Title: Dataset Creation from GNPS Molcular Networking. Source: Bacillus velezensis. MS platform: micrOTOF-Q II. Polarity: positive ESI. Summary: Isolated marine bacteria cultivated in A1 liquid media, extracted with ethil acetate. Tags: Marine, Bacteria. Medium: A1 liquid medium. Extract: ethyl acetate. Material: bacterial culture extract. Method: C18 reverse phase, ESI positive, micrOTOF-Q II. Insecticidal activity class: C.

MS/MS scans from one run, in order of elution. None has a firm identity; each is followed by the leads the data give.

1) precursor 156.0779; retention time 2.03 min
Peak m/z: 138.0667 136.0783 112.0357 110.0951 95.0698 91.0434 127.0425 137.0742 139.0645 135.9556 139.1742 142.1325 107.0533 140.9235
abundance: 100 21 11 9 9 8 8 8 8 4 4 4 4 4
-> Tentative formulas, best first: C6H10N3O2+ 0.15; C4H15NO3P+ 0.11. Precursor loses H2O to 138.0667.

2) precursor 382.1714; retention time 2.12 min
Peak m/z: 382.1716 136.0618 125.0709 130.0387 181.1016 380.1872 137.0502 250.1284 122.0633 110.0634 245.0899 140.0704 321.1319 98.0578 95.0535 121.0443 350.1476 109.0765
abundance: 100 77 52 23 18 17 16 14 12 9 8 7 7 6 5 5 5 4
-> Precursor loses C5H8O4 to 250.1284. Fragments with one fitting formula: 109.0765 C6H9N2+.

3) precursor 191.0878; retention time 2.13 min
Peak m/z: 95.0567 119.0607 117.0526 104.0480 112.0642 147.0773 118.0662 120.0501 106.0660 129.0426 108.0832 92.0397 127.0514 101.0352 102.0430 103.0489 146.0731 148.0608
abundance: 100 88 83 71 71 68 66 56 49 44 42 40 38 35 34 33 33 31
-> Fragments with one fitting formula: 117.0526 C5H9O3+.

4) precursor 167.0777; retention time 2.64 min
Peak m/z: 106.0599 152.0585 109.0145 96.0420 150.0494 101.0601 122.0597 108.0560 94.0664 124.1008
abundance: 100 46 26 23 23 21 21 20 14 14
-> Precursor loses NH3 to 150.0494. Fragments with one fitting formula: 94.0664 C6H8N+.

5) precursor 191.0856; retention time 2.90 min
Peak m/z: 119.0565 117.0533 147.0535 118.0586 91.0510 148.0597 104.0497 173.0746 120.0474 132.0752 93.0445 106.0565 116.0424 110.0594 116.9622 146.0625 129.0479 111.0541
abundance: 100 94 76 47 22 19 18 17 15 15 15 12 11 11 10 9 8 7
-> Precursor loses H2O to 173.0746.

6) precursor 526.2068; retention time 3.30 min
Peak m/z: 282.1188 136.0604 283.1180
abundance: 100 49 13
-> Tentative formulas, best first: C28H32NO9+ 0.25.

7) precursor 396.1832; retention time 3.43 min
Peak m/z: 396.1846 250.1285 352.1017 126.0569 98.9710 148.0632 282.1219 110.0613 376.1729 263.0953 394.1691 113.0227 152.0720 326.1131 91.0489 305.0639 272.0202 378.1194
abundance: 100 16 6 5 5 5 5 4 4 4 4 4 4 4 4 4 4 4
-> Precursor loses HF to 376.1729. Fragments with one fitting formula: 110.0613 C6H8NO+.

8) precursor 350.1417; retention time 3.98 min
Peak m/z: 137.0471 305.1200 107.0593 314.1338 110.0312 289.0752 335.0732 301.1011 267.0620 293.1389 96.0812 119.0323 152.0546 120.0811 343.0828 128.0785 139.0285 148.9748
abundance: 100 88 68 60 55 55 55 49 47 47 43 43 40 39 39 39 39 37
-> Precursor loses CH3NO to 305.1200. Fragments with one fitting formula: 96.0812 C6H10N+.

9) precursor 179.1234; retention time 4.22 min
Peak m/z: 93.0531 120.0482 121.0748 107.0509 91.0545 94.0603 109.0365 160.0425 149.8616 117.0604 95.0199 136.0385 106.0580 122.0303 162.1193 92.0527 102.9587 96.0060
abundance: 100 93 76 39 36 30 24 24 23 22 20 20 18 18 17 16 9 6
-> Precursor loses C3H9N to 120.0482.

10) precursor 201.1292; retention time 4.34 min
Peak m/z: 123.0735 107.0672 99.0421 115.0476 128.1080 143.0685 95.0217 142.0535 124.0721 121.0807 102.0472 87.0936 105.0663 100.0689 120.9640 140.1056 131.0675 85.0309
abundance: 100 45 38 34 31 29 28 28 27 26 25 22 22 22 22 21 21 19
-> Precursor loses C3H9N to 142.0535.

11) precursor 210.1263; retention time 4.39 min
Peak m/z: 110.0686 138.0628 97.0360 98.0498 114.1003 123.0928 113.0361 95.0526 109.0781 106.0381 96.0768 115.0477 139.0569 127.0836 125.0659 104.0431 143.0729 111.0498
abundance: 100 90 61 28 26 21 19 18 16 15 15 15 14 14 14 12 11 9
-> Fragments with one fitting formula: 123.0928 C7H11N2+.

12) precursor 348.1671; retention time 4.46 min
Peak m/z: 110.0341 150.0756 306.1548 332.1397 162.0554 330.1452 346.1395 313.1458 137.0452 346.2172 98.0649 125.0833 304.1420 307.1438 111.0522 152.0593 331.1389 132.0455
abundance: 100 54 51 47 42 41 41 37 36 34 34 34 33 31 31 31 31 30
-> Precursor loses NH3 to 331.1389, C2H2O to 306.1548.

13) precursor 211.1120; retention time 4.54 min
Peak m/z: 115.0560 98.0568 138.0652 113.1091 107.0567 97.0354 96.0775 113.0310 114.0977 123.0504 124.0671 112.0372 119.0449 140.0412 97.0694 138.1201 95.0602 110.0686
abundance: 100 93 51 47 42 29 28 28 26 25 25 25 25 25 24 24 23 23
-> Ion formula probably C15H15O+. Another ion of the same compound would help confirm this. Much of the strong signal is not assigned to this ion.

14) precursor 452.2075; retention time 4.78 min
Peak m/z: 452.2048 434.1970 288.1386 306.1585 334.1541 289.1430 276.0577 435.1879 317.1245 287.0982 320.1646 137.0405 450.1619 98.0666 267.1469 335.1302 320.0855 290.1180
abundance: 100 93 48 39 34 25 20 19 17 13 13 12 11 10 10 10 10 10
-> Precursor loses H2O to 434.1970, C5H8O4 to 320.1646.

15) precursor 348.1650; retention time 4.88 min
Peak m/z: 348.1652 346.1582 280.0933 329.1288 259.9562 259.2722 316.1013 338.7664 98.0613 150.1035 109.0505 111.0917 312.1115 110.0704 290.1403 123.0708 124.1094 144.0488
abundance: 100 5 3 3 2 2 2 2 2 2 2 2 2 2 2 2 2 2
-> Fragments with one fitting formula: 111.0917 C6H11N2+, 98.0613 C5H8NO+.

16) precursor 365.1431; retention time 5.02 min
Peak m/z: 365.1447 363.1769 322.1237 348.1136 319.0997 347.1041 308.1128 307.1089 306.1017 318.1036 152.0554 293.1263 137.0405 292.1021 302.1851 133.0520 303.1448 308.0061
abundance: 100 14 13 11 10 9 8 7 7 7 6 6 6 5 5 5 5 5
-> Precursor loses NH3 to 348.1136, C2H6O to 319.0997.

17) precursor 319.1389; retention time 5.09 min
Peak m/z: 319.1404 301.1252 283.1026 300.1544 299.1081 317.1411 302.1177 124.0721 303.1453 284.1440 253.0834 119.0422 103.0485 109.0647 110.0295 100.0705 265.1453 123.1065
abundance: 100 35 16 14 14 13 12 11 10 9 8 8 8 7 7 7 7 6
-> Precursor loses H2O to 301.1252.

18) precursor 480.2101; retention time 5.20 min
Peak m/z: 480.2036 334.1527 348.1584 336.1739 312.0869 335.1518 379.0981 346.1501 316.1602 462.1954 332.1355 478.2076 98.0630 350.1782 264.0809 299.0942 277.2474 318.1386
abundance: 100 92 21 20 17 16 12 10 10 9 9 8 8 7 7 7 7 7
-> Precursor loses H2O to 462.1954, C6H10O4 to 334.1527.

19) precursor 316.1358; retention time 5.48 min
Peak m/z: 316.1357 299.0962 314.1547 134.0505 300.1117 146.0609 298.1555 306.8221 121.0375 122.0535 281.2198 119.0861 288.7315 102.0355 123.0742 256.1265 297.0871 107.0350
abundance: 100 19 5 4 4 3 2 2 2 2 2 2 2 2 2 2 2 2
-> Not annotated.

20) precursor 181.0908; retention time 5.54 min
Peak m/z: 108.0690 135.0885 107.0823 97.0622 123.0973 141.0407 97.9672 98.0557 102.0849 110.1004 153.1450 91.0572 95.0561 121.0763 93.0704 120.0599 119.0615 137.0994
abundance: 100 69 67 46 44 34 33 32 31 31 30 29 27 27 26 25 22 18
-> Precursor loses CO2 to 137.0994.

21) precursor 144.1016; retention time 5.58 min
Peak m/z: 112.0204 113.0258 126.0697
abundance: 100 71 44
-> Ion formula probably C7H14NO2+. Much of the strong signal is not assigned to this ion.

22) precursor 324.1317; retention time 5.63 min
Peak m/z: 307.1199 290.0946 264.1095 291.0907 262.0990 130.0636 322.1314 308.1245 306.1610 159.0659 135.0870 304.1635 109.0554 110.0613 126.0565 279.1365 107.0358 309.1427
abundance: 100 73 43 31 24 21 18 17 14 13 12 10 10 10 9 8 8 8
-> Precursor loses C2H4O2 to 264.1095. Fragments with one fitting formula: 110.0613 C6H8NO+.

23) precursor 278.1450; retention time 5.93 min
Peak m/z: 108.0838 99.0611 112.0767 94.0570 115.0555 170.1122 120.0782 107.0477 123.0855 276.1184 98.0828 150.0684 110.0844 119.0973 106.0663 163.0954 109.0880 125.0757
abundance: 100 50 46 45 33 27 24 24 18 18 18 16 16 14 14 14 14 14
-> Precursor loses C6H12O6 to 98.0828.

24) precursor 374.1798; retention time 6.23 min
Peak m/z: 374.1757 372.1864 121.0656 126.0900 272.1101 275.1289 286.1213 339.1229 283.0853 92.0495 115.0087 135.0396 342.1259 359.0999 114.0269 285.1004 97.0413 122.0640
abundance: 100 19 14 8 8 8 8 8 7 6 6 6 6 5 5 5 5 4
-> Unassigned.

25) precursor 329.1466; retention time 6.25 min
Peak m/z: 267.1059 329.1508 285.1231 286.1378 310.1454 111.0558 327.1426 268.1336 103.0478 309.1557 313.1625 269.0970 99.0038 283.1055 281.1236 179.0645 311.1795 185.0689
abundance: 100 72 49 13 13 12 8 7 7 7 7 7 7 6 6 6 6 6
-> Precursor loses HNCO to 286.1378. Fragments with one fitting formula: 111.0558 C5H7N2O+.
